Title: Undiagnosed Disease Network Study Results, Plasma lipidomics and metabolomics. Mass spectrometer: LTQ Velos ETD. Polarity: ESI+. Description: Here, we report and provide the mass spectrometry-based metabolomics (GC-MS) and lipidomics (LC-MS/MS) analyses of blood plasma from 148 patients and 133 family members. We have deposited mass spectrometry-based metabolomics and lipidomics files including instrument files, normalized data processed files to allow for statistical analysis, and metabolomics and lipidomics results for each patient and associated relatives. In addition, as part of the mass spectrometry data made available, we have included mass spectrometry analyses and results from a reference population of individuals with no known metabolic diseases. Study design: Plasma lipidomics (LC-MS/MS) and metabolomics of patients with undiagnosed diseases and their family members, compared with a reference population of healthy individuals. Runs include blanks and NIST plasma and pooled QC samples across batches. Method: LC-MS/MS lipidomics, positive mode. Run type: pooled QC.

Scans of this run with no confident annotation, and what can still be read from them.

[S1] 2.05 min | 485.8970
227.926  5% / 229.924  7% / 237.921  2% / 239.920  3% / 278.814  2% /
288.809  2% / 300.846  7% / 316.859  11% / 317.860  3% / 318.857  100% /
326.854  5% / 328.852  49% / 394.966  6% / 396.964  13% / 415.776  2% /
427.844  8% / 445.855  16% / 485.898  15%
Likely inorganic or metal-containing ion. Confidence 0.80.

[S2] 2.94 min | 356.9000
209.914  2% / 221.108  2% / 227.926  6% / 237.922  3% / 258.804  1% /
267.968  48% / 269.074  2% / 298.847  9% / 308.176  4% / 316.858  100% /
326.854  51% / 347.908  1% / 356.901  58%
Likely inorganic or metal-containing ion. Confidence 0.80.

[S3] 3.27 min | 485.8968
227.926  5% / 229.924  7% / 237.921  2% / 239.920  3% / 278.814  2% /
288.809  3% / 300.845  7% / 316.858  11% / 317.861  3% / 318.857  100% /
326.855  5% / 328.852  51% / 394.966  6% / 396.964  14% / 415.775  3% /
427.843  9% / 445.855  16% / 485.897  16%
Likely inorganic or metal-containing ion. Confidence 0.80.

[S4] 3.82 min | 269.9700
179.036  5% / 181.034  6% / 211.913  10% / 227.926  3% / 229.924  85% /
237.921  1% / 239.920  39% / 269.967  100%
Likely inorganic or metal-containing ion. Confidence 0.80.

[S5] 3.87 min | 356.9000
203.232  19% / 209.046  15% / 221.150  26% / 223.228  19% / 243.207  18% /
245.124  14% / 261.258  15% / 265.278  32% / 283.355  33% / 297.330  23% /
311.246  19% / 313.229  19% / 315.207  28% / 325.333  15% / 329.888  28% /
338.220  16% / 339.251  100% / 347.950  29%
Likely inorganic or metal-containing ion. A better scan would help confirm this. Confidence 0.78.

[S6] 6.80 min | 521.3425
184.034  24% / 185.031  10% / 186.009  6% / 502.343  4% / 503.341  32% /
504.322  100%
Composition C26H51NO7P+; not identified further. Likely class: Glycerophospholipids. What was isolated is the M+1 isotope of that ion. Confidence 0.94.

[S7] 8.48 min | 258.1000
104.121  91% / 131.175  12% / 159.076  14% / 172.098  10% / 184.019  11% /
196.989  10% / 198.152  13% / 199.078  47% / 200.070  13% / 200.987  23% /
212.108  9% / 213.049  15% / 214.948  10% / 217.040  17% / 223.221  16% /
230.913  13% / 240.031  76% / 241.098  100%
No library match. No formula scored well.

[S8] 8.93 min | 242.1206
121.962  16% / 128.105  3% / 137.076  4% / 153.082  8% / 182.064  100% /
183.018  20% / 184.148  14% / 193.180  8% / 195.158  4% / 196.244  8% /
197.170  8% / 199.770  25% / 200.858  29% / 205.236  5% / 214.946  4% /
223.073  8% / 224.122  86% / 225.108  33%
Tentative composition C12H20NO2S+. Much of the strong signal is not assigned to this ion.

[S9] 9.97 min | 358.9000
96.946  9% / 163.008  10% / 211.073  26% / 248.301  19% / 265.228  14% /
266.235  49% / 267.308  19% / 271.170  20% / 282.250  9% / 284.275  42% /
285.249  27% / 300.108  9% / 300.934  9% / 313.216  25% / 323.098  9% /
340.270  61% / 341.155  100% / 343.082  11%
Likely inorganic or metal-containing ion. A better scan would help confirm this. Confidence 0.78.

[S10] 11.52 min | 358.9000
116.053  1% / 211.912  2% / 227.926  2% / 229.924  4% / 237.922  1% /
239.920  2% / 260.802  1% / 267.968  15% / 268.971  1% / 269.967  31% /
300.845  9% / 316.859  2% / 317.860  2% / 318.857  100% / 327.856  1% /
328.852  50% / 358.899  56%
Likely inorganic or metal-containing ion. Confidence 0.80.

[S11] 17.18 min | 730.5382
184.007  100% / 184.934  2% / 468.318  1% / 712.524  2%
Probably PC 32:2, C40H77NO8P, as [M]+. A better scan would help confirm this. Confidence 0.71.

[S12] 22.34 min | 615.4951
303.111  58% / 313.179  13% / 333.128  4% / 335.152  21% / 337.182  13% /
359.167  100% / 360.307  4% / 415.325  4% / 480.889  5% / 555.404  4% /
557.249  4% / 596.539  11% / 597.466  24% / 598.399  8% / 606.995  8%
Composition C37H68NaO5+; not identified further. Another ion of the same compound would help confirm this.

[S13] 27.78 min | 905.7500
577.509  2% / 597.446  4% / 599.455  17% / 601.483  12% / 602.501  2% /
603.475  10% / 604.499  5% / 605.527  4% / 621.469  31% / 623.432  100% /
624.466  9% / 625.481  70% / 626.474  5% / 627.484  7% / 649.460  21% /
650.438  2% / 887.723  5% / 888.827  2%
Tentative composition C57H100NaO6+. What was isolated is the M+2 isotope of that ion.

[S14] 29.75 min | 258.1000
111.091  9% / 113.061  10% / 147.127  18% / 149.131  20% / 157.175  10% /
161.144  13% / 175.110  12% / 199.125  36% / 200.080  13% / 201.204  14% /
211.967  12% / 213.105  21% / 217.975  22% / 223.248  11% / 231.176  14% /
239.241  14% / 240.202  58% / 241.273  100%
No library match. No formula scored well. By mass alone: 111.091 C6H11N2+.

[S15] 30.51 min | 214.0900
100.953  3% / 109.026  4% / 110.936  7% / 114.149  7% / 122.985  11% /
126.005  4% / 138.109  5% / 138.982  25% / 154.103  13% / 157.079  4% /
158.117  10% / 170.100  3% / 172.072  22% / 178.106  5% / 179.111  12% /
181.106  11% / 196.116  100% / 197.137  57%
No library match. No formula scored well.

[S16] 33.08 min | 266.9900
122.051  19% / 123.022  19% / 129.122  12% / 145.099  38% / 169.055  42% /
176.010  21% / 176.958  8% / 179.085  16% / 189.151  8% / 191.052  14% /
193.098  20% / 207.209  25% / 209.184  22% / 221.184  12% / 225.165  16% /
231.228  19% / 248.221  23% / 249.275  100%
Likely inorganic or metal-containing ion. A better scan would help confirm this. Confidence 0.78.
